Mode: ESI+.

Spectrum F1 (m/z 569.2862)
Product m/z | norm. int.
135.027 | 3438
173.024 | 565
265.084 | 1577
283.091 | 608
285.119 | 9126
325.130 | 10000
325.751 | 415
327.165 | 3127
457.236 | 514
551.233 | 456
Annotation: Tentative composition C36H41O6+. This scan alone may not settle the call. Much of the strong signal is not assigned to this ion. Retention time: 762 s.

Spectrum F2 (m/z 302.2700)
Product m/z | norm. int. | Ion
102.055 | 3540 | C4H8NO2+
116.070 | 929 | C5H10NO2+
120.065 | 1328 | C4H10NO3+
284.257 | 163 | C17H34NO2+ (loss of H2O)
302.268 | 10000 | C17H36NO3+ (precursor)
Annotation: Ion C17H36NO3+, likely [M+H]+ of C17H35NO3; structure open. Retention time: 774 s.

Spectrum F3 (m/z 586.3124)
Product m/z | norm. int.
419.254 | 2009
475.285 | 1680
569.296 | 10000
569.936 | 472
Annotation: Composition C36H44NO6+; not identified further. This scan alone may not settle the call. Much of the strong signal is not assigned to this ion. Retention time: 759 s.

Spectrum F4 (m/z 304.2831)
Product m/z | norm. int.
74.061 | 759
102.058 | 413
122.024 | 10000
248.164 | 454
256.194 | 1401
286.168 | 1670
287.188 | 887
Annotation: Composition C17H38NO3+; not identified further. This scan alone may not settle the call. Retention time: 770 s.

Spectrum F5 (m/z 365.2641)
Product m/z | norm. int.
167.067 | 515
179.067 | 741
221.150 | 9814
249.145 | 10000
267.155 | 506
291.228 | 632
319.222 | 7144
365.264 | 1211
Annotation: Tentative formulas, best first: C20H38NaO4+ 0.20; C20H36F3O2+ 0.13. Neutral losses: C2H6O to 319.222. Retention time: 772 s.

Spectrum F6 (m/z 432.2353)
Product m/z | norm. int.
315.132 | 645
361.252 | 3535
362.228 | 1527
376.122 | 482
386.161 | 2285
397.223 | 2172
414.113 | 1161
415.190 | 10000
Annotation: Tentative composition C24H34NO6+. This scan alone may not settle the call. Much of the strong signal is not assigned to this ion. Retention time: 762 s.

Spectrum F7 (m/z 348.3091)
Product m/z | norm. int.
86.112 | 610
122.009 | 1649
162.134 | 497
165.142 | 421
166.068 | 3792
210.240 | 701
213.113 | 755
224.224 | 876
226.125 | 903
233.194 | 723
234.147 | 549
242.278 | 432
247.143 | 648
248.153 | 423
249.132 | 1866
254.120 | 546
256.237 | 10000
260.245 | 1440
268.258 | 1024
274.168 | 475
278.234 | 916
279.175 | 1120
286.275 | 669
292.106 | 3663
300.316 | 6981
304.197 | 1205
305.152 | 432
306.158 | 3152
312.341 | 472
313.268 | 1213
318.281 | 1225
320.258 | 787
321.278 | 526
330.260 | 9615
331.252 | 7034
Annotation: Composition C19H42NO4+; not identified further. This scan alone may not settle the call. Retention time: 773 s.

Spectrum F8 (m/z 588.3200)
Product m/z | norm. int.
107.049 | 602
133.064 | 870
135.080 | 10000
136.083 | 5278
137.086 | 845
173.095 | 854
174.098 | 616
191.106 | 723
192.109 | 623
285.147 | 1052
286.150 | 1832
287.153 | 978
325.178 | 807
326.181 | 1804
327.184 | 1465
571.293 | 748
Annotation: Ion C36H44NO6+, likely [M+NH4]+ of C36H40O6; structure open. The selected precursor is its M+2 isotope peak. Retention time: 763 s.

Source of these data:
Source: Homo sapiens
Acquired on: LTQ Orbitrap Velos
Study design: Lipidomics of human 2B4 cells mock-infected or infected with icSARS-CoV or the icSARS-CoV delta ORF6 mutant at MOI 5. Cells were harvested over a time course from 0 to 72 h post-infection, with replicates per group.
Preparation in this study: Lipids extracted from infected cells; LC-MS on LTQ Orbitrap Velos in positive ionization mode.
This injection: dose: MOI 5; method: lipidomics, positive ionization, LTQ Orbitrap Velos; time: 12 h post-infection; treatment: icSARS-CoV infection; material: cells; strain: 2B4
Title: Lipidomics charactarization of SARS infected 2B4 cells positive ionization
Tags: proteomics
MassIVE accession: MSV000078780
